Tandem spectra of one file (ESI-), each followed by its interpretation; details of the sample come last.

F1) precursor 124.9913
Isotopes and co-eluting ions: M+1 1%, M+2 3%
strong (>30%): 96.9595 [HO4S- (C2H4 lost)]
medium (5-30%): 79.9568 124.9907 [C2H5O4S- precursor]
Which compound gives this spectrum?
Tentatively Ethyl sulfate, CCOS(=O)(=O)O (C2H6O4S, [M-H]-). Estimated probability 0.52. Retention time: 2.4 min. CE 35.
Chance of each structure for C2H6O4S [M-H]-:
- Ethyl sulfate, CCOS(=O)(=O)O (0.52)
- none of these (0.48)

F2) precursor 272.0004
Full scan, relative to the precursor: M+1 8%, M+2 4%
strong (>30%): 78.9585 [O3P- (C6H11NO4S lost)] 96.9690 [H2O4P- (C6H9NO3S lost)]
weak (<5%): 194.0214 [C5H9NO5P- (CH2O2S lost)] 271.9984 [C6H11NO7PS- precursor]
Annotation?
Likely formula C6H12NO7PS ([M-H]-, ion C6H11NO7PS-). Class: Carboxylic acids and derivatives. Estimated probability 0.85. Retention time: 2.5 min. CE 35.

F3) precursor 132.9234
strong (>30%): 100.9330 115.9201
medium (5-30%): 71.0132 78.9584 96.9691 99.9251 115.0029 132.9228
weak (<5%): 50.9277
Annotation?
Reads as inorganic or metal-containing ion. Estimated probability 0.80. The spectrum may be mixed. Retention time: 2.6 min. CE 35.

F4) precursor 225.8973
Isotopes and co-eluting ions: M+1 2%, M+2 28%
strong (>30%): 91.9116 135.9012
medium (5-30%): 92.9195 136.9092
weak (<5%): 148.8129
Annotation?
Reads as inorganic or metal-containing ion. Estimated probability 0.80. Retention time: 2.7 min. CE 35.

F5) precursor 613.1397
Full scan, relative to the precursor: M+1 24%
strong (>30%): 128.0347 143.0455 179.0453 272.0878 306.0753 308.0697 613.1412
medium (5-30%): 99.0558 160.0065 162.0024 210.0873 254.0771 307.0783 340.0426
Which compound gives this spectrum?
Tentative formulas, best first: C20H30N4O16P- (score 0.37, explains 97%). Retention time: 3.0 min. CE 35.

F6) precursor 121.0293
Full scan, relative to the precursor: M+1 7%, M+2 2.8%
strong (>30%): 121.0288 [C7H5O2- precursor]
medium (5-30%): 92.0262 [C6H4O-•]
weak (<5%): 75.0082 93.0338 [C6H5O- (CO lost)]
What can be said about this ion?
[M-H]- of C7H6O2; a weak lead is 4-hydroxybenzaldehyde, O=Cc1ccc(O)cc1 or something close to it. Estimated probability 0.64. Retention time: 3.0 min. CE 35.
Chance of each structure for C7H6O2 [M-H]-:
- 4-hydroxybenzaldehyde, O=Cc1ccc(O)cc1 (0.50)
- 3-Hydroxybenzaldehyde, O=Cc1cccc(O)c1 (0.18)
- 3-(hydroxymethylidene)cyclopenta-1,4-diene-1-carbaldehyde, O=CC1=CC(=CO)C=C1 (0.04)
- none of these (0.28)

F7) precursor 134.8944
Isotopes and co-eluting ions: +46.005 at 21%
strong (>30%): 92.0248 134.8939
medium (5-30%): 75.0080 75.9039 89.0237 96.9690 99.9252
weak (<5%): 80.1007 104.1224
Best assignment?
No annotation. Retention time: 3.3 min. CE 35.

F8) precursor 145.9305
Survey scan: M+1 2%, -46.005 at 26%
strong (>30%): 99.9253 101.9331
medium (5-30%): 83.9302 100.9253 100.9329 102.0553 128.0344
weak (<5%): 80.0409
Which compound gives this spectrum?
Reads as inorganic or metal-containing ion. Estimated probability 0.80. Retention time: 3.4 min. CE 35.

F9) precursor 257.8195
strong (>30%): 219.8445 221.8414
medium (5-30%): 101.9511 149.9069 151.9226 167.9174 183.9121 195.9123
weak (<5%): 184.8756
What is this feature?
Reads as inorganic or metal-containing ion. Estimated probability 0.80. Retention time: 3.5 min. CE 35.

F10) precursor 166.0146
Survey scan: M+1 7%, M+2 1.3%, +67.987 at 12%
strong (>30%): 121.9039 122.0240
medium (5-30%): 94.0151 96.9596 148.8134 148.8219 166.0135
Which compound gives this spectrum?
Likely formula C7H5NO4 ([M-H]-, ion C7H4NO4-). Some main peaks are unassigned, so the spectrum may be mixed. Retention time: 3.5 min. CE 35.

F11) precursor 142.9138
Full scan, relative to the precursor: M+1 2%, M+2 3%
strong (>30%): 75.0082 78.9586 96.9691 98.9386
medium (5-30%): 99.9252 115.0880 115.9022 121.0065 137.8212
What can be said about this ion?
Reads as inorganic or metal-containing ion. Estimated probability 0.80. Retention time: 3.6 min. CE 35.

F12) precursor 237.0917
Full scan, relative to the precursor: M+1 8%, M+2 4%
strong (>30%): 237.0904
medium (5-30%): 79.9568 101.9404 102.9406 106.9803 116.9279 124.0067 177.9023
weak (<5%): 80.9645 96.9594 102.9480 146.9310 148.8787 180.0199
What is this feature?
Likely formula C8H18N2O4S ([M-H]-, ion C8H17N2O4S-). Retention time: 3.7 min. CE 35.

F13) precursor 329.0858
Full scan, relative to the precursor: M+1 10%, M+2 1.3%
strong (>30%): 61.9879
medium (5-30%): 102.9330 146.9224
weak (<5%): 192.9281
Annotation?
Tentative formulas, best first: C8H18N4O8P- (score 0.24, explains 36%). Retention time: 3.7 min. CE 35.

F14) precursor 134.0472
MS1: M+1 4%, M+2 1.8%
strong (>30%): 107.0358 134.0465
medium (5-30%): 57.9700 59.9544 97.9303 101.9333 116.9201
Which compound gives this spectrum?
The ion is C5H4N5-. This scan alone may not settle the call. Retention time: 3.7 min. CE 35.

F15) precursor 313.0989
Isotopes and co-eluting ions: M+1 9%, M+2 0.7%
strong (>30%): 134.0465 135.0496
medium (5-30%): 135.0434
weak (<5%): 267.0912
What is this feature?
The ion is C11H14N5O6-. The selected precursor is its M+1 isotope peak. Estimated probability 0.98. Retention time: 3.7 min. CE 35.

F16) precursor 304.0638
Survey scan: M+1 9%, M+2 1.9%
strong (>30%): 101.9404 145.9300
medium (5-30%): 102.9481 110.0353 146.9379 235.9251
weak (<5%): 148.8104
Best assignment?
Reads as inorganic or metal-containing ion. Estimated probability 0.80. Retention time: 3.8 min. CE 35.

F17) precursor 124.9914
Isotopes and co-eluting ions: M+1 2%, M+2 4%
strong (>30%): 96.9595 [HO4S- (C2H4 lost)]
medium (5-30%): 79.9568 124.9907 [C2H5O4S- precursor]
What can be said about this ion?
[M-H]- of C2H6O4S; probably Ethyl sulfate, CCOS(=O)(=O)O or a near isomer. Estimated probability 0.83. Retention time: 3.9 min. CE 35.
Chance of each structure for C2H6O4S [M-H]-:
- Ethyl sulfate, CCOS(=O)(=O)O (0.48)
- none of these (0.52)

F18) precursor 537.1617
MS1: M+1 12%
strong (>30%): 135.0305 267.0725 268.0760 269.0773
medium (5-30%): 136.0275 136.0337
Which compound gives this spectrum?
Ion formula probably C20H23N8O10-. The selected precursor is its M+2 isotope peak. Estimated probability 0.84. Retention time: 4.0 min. CE 35.

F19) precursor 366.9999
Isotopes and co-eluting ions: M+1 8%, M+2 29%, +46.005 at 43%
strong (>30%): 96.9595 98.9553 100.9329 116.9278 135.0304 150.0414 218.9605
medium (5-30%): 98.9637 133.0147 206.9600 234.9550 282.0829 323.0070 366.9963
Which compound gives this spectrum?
Reads as inorganic or metal-containing ion. Estimated probability 0.80. Retention time: 4.0 min. CE 35.

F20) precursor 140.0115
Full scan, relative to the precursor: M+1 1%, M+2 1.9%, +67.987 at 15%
strong (>30%): 78.9585 [O3P- (C2H7NO lost)]
medium (5-30%): 50.1538 53.2784 61.3353 72.6591 81.4604 88.6890 111.6154 117.9592
What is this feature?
Ion formula probably C2H7NO4P-. May be an in-source fragment. Estimated probability 0.87. Retention time: 4.3 min. CE 35.

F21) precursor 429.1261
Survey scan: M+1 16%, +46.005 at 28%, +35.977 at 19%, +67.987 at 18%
strong (>30%): 135.0305 [C5H3N4O-]
medium (5-30%): 429.1227 [C16H21N4O10- precursor]
Identity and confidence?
Likely formula C16H22N4O10 ([M-H]-, ion C16H21N4O10-). This scan alone may not settle the call. Estimated probability 0.92. Retention time: 4.3 min. CE 35.
Chance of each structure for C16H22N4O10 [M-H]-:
- O=c1[nH]cnc2c1ncn2C1OC(CO)C(OC2OC(CO)C(O)C(O)C2O)C1O (0.12)
- none of these (0.88)

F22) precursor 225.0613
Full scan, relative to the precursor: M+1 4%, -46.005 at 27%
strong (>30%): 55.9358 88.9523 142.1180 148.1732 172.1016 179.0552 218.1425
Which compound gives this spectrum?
Ion formula probably C7H13O8-. Some main peaks are unassigned, so the spectrum may be mixed. Retention time: 4.3 min. CE 35.

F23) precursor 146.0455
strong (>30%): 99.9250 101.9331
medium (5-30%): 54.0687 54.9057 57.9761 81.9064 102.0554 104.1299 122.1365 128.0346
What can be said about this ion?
Not annotated. The spectrum may be mixed. Retention time: 4.4 min. CE 35.

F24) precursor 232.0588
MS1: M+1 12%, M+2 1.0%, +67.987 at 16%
strong (>30%): 147.0444 [C9H7O2- from *C(Cc1ccccc1)C(=O)O] 164.0708 [C9H10NO2- (CHNaO2 lost)]
medium (5-30%): 72.0086 [C2H2NO2- (C8H9NaO2 lost)]
Best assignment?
[M-H+HCOONa]- of C9H11NO2, probably Phenylalanine, NC(Cc1ccccc1)C(=O)O. Another ion of the same compound would help confirm this. Estimated probability 0.82. Retention time: 4.4 min. CE 35.

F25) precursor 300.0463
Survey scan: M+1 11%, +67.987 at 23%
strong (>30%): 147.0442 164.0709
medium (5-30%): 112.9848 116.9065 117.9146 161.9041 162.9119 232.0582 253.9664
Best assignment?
Tentative formulas, best first: C13H15ClNO3S- (score 0.22, explains 34%). Retention time: 4.5 min. CE 35.

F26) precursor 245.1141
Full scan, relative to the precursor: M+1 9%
strong (>30%): 116.0708 [C5H10NO2- (C5H7NO3 lost)] 128.0346 [C5H6NO3- (C5H11NO2 lost)]
medium (5-30%): 65.9324 92.0463 128.9151 184.8625 218.8320
Which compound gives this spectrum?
Ion formula probably C10H17N2O5-. Estimated probability 0.70. Retention time: 4.5 min. CE 35.

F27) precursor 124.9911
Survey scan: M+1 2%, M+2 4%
strong (>30%): 96.9595 [HO4S- (C2H4 lost)]
medium (5-30%): 79.9568 124.9907 [C2H5O4S- precursor]
Best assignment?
[M-H]- of C2H6O4S; probably Ethyl sulfate, CCOS(=O)(=O)O or a near isomer. Estimated probability 0.83. Retention time: 4.5 min. CE 35.
Chance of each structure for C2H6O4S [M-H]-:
- Ethyl sulfate, CCOS(=O)(=O)O (0.48)
- none of these (0.52)

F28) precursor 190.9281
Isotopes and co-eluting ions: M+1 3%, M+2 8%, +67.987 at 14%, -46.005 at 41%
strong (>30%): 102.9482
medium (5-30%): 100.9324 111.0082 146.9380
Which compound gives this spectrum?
Reads as inorganic or metal-containing ion. Estimated probability 0.80. Retention time: 4.5 min. CE 35.

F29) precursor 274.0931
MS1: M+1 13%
strong (>30%): 89.0239 [C3H5O3- (C8H11NO4 lost)] 274.0918 [C11H16NO7- precursor]
medium (5-30%): 67.9884 170.1513 202.0702 [C8H12NO5- (C3H4O2 lost)] 249.7202 257.9185
Identity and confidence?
Ion formula probably C11H16NO7-. Estimated probability 0.81. Retention time: 4.6 min. CE 35.
Chance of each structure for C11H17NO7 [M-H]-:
- CC(O)=NC1C2OCC(O2)C(O)C1OC(C)C(=O)O (0.43)
- CC(=O)NC1C2COC(O2)C(O)C1OC(C)C(=O)O (0.08)
- none of these (0.49)

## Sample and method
Sample origin: Homo sapiens
MS platform: Thermo Fusion Tribrid Orbitrap
Treatment: before FMT-AID
Material: colon biopsy
Clinical group: ulcerative colitis
Run details: sample source: Biopsy; factor: Pre-FMT; chromatography: Reversed phase; ACQUITY UPLC CSH C18 (100 x 1 mm, 1.7 um)
Dataset: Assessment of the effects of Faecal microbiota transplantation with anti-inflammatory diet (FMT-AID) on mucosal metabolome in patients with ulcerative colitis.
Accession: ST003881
